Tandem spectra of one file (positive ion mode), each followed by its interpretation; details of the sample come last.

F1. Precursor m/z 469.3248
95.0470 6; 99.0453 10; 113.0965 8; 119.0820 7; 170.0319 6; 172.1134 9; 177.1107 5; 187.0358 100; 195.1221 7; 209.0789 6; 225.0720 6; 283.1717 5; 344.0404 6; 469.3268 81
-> Tentative composition C28H46NaO4+. Another ion of the same compound would help confirm this. (p = 0.89). Elutes at 25.3 min.

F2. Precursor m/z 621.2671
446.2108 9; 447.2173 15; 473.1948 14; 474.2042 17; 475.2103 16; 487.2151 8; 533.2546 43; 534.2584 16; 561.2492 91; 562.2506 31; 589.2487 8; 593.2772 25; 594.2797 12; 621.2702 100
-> Neutral losses: C2H4O2 to 561.2492, C6H10O4 to 475.2103. Main product ions: 561.2492 C34H33N4O4+, 533.2546 C33H33N4O3+. Likely formula C36H36N4O6 ([M+H]+, ion C36H37N4O6+). Class: Tetrapyrroles and derivatives. (p = 0.75). Elutes at 25.2 min.

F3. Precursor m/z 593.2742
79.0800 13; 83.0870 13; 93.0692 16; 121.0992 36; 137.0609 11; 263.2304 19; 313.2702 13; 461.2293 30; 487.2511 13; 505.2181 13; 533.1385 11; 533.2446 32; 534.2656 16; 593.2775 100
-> Tentative composition C35H37N4O5+. This scan alone may not settle the call. Elutes at 25.5 min.

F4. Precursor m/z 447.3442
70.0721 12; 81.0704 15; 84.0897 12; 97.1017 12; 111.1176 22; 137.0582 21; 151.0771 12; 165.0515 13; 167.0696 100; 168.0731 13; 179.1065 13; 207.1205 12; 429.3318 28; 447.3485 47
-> Peaks explained: 167.0696 C9H11O3+, 111.1176 C8H15+. Tentative composition C28H47O4+. (p = 0.80). Elutes at 25.2 min.

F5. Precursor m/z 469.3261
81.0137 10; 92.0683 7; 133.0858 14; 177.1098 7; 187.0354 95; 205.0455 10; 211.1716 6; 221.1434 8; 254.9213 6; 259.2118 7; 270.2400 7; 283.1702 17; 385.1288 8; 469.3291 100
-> Tentative composition C30H45O4+. This scan alone may not settle the call. Elutes at 25.5 min.

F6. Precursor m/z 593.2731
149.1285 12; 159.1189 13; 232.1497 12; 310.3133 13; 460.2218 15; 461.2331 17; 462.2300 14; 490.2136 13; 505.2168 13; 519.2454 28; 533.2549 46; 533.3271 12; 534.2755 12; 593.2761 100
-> Neutral losses: C2H4O2 to 533.2549, C5H8O4 to 461.2331. Peaks explained: 533.2549 C33H33N4O3+, 460.2218 C27H30N3O4+. Tentative composition C35H37N4O5+. (p = 0.57). Elutes at 25.2 min.

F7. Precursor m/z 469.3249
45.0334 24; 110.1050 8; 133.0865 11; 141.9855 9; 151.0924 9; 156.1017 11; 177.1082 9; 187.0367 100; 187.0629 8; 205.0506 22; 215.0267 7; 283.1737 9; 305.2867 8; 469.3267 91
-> Tentative composition C28H46NaO4+. Another ion of the same compound would help confirm this. (p = 0.89). Elutes at 25.3 min.

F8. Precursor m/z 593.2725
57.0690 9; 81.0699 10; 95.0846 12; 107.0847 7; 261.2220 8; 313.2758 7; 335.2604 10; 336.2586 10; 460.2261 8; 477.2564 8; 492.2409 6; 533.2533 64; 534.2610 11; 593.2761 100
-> Neutral losses: C2H4O2 to 533.2533. Tentative composition C35H37N4O5+. This scan alone may not settle the call. (p = 0.77). Elutes at 25.6 min.

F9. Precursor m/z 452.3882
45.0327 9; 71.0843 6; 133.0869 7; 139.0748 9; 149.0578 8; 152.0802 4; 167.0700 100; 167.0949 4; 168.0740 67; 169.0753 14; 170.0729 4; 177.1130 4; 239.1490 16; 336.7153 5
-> By mass alone: 71.0843 C5H11+, 45.0327 C2H5O+. Elutes at 25.4 min.

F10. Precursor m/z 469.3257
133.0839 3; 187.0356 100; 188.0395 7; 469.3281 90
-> Tentative composition C30H45O4+. This scan alone may not settle the call. Much of the strong signal is not assigned to this ion. Elutes at 25.3 min.

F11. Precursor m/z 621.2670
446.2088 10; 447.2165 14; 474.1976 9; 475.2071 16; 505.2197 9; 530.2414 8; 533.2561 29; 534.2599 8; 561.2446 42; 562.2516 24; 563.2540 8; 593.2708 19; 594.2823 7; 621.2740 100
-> Neutral losses: CO to 593.2708, C2H4O2 to 561.2446. Elutes at 25.1 min.

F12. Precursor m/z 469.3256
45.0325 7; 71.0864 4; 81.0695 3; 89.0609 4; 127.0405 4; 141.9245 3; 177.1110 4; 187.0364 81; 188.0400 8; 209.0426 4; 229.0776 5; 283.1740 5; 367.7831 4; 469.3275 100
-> Tentative composition C30H45O4+. This scan alone may not settle the call. Elutes at 25.3 min.

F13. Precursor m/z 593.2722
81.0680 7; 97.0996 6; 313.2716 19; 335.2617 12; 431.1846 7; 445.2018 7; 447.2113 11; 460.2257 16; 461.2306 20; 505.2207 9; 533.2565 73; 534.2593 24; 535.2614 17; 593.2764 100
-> Neutral losses: C5H8O4 to 461.2306. Tentative composition C35H37N4O5+. This scan alone may not settle the call. (p = 0.77). Elutes at 25.6 min.

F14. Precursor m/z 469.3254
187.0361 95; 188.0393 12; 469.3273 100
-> Tentative composition C30H45O4+. This scan alone may not settle the call. Much of the strong signal is not assigned to this ion. Elutes at 25.4 min.

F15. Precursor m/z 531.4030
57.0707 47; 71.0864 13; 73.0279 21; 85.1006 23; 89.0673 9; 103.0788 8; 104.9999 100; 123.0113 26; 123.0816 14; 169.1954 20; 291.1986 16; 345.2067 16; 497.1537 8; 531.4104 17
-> Main product ions: 123.0113 C3H7O3S+, 104.9999 C3H5O2S+, 57.0707 C4H9+. Likely CCCCCCCCCCCCOC(=O)CCSCCC(=O)OCCCCCCC(O)CCCCC or a close isomer (C30H58O5S, [M+H]+). Class: Carboxylic acids and derivatives. (p = 0.81). Elutes at 25.0 min.
Chance of each structure for C30H58O5S [M+H]+: Didodecyl 3,3'-sulphinylbispropionate, CCCCCCCCCCCCOC(=O)CC[S+]([O-])CCC(=O)OCCCCCCCCCCCC: 0.30; CCCCCCCCCCCCOC(=O)CCSCCC(=O)OCCCCCCC(O)CCCCC: 0.05; CCCCCCCCCCCCOC(=O)CCSCC(O)C(=O)OCCCCCCCCCCCC: 0.04; CC(C)CCCCCCCCCOC(=O)CC[S+]([O-])CCC(=O)OCCCCCCCCCC(C)C (in silico): 0.03; CCCCCCCCCCCCOC(=O)CCSCCC(=O)OCCCCCCCCCCCCO (in silico): 0.03; none of these: 0.55

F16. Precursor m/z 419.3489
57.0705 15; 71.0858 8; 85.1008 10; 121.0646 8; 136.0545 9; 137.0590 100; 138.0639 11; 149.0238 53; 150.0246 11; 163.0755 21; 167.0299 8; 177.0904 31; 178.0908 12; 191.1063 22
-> Fragment formulas: 191.1063 C12H15O2+, 177.0904 C11H13O2+, 137.0590 C8H9O2+. Likely formula C27H46O3 ([M+H]+, ion C27H47O3+). Class: Prenol lipids. (p = 0.85). Elutes at 25.5 min.
Chance of each structure for C27H46O3 [M+H]+: Cc1cc(O)cc2c1OC(C)(CCCC(C)CCCC(C)CCCC(C)CO)CC2: 0.10; none of these: 0.90

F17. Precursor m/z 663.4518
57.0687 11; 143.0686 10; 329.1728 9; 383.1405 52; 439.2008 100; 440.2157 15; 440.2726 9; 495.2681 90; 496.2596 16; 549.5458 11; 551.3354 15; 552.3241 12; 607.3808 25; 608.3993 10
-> Fragment formulas: 495.2681 C30H40O4P+, 439.2008 C26H32O4P+, 383.1405 C22H24O4P+, 57.0687 C4H9+. Likely Tris(2,4-di-tert-butylphenyl)phosphate, CC(C)(C)c1ccc(OP(=O)(Oc2ccc(C(C)(C)C)cc2C(C)(C)C)Oc2ccc(C(C)(C)C)cc2C(C)(C)C)c(C(C)(C)C)c1 or a close isomer (C42H63O4P, [M+H]+). Class: Organic phosphoric acids and derivatives. (p = 0.76). Elutes at 25.6 min.
Chance of each structure for C42H63O4P [M+H]+: Tris(2,4-di-tert-butylphenyl)phosphate, CC(C)(C)c1ccc(OP(=O)(Oc2ccc(C(C)(C)C)cc2C(C)(C)C)Oc2ccc(C(C)(C)C)cc2C(C)(C)C)c(C(C)(C)C)c1: 0.31; none of these: 0.69

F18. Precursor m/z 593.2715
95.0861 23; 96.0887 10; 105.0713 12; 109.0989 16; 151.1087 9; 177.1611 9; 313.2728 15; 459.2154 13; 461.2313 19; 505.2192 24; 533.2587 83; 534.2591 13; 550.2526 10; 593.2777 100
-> Neutral losses: C5H8O4 to 461.2313. Tentative composition C35H37N4O5+. This scan alone may not settle the call. Elutes at 25.5 min.

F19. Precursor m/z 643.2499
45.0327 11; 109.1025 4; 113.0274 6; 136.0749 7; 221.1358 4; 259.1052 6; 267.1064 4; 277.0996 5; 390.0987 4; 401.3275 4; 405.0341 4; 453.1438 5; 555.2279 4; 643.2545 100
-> Likely formula C36H36N4O6 ([M+Na]+, ion C36H36N4NaO6+). Class: Tetrapyrroles and derivatives. Another ion of the same compound would help confirm this. (p = 0.73). Elutes at 25.2 min.

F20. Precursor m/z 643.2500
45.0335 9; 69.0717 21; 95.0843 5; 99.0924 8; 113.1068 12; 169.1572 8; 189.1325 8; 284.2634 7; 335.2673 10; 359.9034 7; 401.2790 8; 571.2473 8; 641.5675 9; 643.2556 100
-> Tentative composition C36H36N4NaO6+. Another ion of the same compound would help confirm this. Elutes at 25.2 min.

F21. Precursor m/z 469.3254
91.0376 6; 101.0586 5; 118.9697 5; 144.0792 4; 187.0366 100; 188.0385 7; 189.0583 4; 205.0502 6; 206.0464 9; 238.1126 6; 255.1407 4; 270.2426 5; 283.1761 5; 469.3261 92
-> Tentative composition C30H45O4+. This scan alone may not settle the call. Much of the strong signal is not assigned to this ion. Elutes at 25.5 min.

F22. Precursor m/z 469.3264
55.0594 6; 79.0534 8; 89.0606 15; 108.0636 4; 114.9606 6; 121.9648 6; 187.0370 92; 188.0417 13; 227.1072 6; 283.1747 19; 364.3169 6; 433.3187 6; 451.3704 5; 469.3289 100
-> Tentative composition C30H45O4+. This scan alone may not settle the call. Much of the strong signal is not assigned to this ion. Elutes at 25.3 min.

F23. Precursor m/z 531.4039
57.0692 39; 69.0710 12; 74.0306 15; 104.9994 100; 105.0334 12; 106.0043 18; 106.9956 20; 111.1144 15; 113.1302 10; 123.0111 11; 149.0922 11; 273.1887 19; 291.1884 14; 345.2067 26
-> Fragments: 345.2067 C18H33O4S+, 273.1887 C15H29O2S+, 105.0334 C7H5O+, 104.9994 C3H5O2S+, 69.0710 C5H9+, 57.0692 C4H9+. [M+H]+ of C30H58O5S; a weak lead is CCCCCCCCCCCCOC(=O)CCSCCC(=O)OCCCCCCC(O)CCCCC or something close to it. (p = 0.68). Elutes at 25.2 min.
Chance of each structure for C30H58O5S [M+H]+: Didodecyl 3,3'-sulphinylbispropionate, CCCCCCCCCCCCOC(=O)CC[S+]([O-])CCC(=O)OCCCCCCCCCCCC: 0.30; CCCCCCCCCCCCOC(=O)CCSCCC(=O)OCCCCCCC(O)CCCCC: 0.06; none of these: 0.64

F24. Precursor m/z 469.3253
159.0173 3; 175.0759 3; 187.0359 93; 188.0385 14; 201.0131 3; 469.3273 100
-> Tentative composition C30H45O4+. This scan alone may not settle the call. Much of the strong signal is not assigned to this ion. Elutes at 25.3 min.

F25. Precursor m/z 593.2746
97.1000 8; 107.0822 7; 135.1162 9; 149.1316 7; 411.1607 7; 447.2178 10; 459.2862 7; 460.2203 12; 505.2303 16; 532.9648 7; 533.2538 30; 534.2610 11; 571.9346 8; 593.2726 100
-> Neutral losses: C2H4O2 to 533.2538, C6H10O4 to 447.2178. Assigned ions: 533.2538 C33H33N4O3+, 460.2203 C27H30N3O4+, 149.1316 C11H17+, 135.1162 C10H15+, 107.0822 C3H11N2O2+, 97.1000 C7H13+. Tentative composition C35H37N4O5+. (p = 0.53). Elutes at 25.2 min.

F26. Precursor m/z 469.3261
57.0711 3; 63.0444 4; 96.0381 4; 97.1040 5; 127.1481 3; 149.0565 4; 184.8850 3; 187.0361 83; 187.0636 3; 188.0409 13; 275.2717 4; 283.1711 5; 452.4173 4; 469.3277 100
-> Tentative composition C30H45O4+. This scan alone may not settle the call. Elutes at 25.3 min.

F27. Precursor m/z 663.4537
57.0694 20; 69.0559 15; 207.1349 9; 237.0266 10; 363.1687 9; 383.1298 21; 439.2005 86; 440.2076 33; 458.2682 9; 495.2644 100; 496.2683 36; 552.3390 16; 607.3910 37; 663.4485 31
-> Neutral losses: C4H8 to 607.3910. Peaks explained: 607.3910 C38H56O4P+, 495.2644 C30H40O4P+, 439.2005 C26H32O4P+, 57.0694 C4H9+. Likely Tris(2,4-di-tert-butylphenyl)phosphate, CC(C)(C)c1ccc(OP(=O)(Oc2ccc(C(C)(C)C)cc2C(C)(C)C)Oc2ccc(C(C)(C)C)cc2C(C)(C)C)c(C(C)(C)C)c1 or a close isomer (C42H63O4P, [M+H]+). (p = 0.73). Elutes at 25.6 min.
Chance of each structure for C42H63O4P [M+H]+: Tris(2,4-di-tert-butylphenyl)phosphate, CC(C)(C)c1ccc(OP(=O)(Oc2ccc(C(C)(C)C)cc2C(C)(C)C)Oc2ccc(C(C)(C)C)cc2C(C)(C)C)c(C(C)(C)C)c1: 0.39; tris(3,5-ditert-butylphenyl) phosphate, CC(C)(C)c1cc(OP(=O)(Oc2cc(C(C)(C)C)cc(C(C)(C)C)c2)Oc2cc(C(C)(C)C)cc(C(C)(C)C)c2)cc(C(C)(C)C)c1: 0.06; tris(3,4-ditert-butylphenyl) phosphate, CC(C)(C)c1ccc(OP(=O)(Oc2ccc(C(C)(C)C)c(C(C)(C)C)c2)Oc2ccc(C(C)(C)C)c(C(C)(C)C)c2)cc1C(C)(C)C: 0.06; tris(2,5-ditert-butylphenyl) phosphate, CC(C)(C)c1ccc(C(C)(C)C)c(OP(=O)(Oc2cc(C(C)(C)C)ccc2C(C)(C)C)Oc2cc(C(C)(C)C)ccc2C(C)(C)C)c1: 0.05; tris(2,6-ditert-butylphenyl) phosphate, CC(C)(C)c1cccc(C(C)(C)C)c1OP(=O)(Oc1c(C(C)(C)C)cccc1C(C)(C)C)Oc1c(C(C)(C)C)cccc1C(C)(C)C: 0.05; none of these: 0.39

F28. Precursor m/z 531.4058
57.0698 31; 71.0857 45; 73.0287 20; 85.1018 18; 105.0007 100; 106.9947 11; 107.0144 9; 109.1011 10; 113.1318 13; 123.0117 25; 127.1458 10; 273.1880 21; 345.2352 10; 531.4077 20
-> Assigned ions: 105.0007 C3H5O2S+, 71.0857 C5H11+, 57.0698 C4H9+. Likely CCCCCCCCCCCCOC(=O)CCSCCC(=O)OCCCCCCC(O)CCCCC or a close isomer (C30H58O5S, [M+H]+). Class: Carboxylic acids and derivatives. (p = 0.83). Elutes at 24.9 min.
Chance of each structure for C30H58O5S [M+H]+: Didodecyl 3,3'-sulphinylbispropionate, CCCCCCCCCCCCOC(=O)CC[S+]([O-])CCC(=O)OCCCCCCCCCCCC: 0.24; CCCCCCCCCCCCOC(=O)CCSCC(O)C(=O)OCCCCCCCCCCCC: 0.15; CCCCCCCCCCCCOC(=O)CCSCCC(=O)OCCCCCCC(O)CCCCC: 0.05; CCCCCCCCCCCCOC(=O)CCSCCC(=O)OCCCCCCCCCCCCO (in silico): 0.04; none of these: 0.52

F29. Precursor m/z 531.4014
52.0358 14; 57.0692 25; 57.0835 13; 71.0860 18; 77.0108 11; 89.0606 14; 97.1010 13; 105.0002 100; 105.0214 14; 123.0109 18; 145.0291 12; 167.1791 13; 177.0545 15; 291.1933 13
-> Tentative composition C33H55O5+. Much of the strong signal is not assigned to this ion. Elutes at 25.2 min.

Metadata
Source: Nepenthes x ventrata
Acquired on: Bruker Daltonics maXis series
Study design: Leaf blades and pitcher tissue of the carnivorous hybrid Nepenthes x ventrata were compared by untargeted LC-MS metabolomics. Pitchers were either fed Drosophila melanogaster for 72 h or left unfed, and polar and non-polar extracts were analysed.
Run details: material: leaf blade; extract: polar (methanol buffer); treatment: untreated (no prey); method: diluted 1:10 injection, positive mode; time: 72 h
Project: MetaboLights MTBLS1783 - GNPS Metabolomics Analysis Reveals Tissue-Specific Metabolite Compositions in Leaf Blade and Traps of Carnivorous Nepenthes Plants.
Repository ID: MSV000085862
